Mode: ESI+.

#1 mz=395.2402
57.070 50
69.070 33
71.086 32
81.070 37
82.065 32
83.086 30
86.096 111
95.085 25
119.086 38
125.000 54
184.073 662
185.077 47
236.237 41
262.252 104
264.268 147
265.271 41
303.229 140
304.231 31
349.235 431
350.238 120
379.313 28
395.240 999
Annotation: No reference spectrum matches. No formula scored well. Neutral losses: CH2O2 to 349.235. Low-mass fragments fit 119.086 C9H11+, 86.096 C5H12N+, 81.070 C6H9+, 57.070 C4H9+. RT 5.2 min.

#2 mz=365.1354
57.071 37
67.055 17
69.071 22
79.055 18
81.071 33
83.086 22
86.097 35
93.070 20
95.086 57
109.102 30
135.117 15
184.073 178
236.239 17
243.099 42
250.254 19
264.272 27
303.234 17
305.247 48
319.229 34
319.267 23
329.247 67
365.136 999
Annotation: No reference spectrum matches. No formula scored well. Low-mass fragments fit 135.117 C10H15+, 95.086 C7H11+, 93.070 C7H9+, 86.097 C5H12N+, 83.086 C6H11+, 81.071 C6H9+, 79.055 C6H7+, 69.071 C5H9+, 67.055 C5H7+, 57.071 C4H9+. RT 5.3 min.

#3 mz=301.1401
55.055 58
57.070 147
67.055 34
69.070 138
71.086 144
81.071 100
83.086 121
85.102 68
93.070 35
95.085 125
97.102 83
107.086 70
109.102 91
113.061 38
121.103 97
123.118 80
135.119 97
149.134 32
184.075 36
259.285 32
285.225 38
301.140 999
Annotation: Ion C16H22NaO4+, likely [M+Na]+ of C16H22O4; structure open. RT 5.3 min.
Assigned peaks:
m/z 55.055 C4H7+
m/z 57.070 C4H9+
m/z 67.055 C5H7+
m/z 69.070 C5H9+
m/z 71.086 C5H11+
m/z 81.071 C6H9+
m/z 83.086 C6H11+
m/z 85.102 C6H13+
m/z 93.070 C7H9+
m/z 95.085 C7H11+
m/z 97.102 C7H13+
m/z 107.086 C8H11+
m/z 109.102 C8H13+
m/z 113.061 C6H9O2+
m/z 123.118 C9H15+
m/z 301.140 C16H22NaO4+ precursor

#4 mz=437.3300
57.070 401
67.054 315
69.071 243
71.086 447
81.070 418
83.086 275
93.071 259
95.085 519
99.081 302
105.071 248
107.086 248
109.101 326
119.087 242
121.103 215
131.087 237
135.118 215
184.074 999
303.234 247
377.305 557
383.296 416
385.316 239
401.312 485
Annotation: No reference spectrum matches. No formula scored well. Low-mass fragments fit 135.118 C10H15+, 109.101 C8H13+, 107.086 C8H11+, 105.071 C8H9+, 99.081 C6H11O+, 95.085 C7H11+, 93.071 C7H9+, 83.086 C6H11+, 81.070 C6H9+, 71.086 C5H11+, 69.071 C5H9+, 67.054 C5H7+, 57.070 C4H9+. RT 5.3 min.

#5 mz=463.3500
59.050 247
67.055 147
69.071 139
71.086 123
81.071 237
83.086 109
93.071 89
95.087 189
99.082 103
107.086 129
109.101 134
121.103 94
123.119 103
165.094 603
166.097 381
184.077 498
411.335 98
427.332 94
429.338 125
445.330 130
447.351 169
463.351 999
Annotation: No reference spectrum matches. No formula scored well. Low-mass fragments fit 109.101 C8H13+, 107.086 C8H11+, 99.082 C6H11O+, 95.087 C7H11+, 93.071 C7H9+, 83.086 C6H11+, 81.071 C6H9+, 71.086 C5H11+, 69.071 C5H9+, 67.055 C5H7+, 59.050 C3H7O+. RT 5.3 min.

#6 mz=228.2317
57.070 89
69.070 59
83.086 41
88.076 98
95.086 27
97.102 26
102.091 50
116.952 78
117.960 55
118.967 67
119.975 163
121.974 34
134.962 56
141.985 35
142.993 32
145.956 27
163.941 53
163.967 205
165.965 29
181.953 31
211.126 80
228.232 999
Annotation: The ion is C14H30NO+. A better scan would help confirm this. RT 5.3 min.

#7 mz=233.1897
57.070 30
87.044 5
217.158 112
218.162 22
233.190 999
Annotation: Ion C16H25O+, likely [M+H]+ of C16H24O; structure open. RT 5.3 min.
Assigned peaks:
m/z 57.070 C4H9+
m/z 217.158 C15H21O+ (loss of CH4)
m/z 233.190 C16H25O+ precursor

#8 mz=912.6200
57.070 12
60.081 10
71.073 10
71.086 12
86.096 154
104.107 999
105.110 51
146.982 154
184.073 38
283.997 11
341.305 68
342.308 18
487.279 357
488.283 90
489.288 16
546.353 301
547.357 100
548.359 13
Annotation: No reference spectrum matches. No formula scored well. Low-mass fragments fit 104.107 C5H14NO+, 86.096 C5H12N+. RT 5.4 min.

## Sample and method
Sample origin: Homo sapiens
Mass spectrometer: Q Exactive
Preparation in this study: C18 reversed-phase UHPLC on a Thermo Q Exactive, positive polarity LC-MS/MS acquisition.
Material: blood plasma
Method: C18 RP-UHPLC, positive mode, Q Exactive
Title: ONR HumanStudy
Keywords: Sleep
Accession: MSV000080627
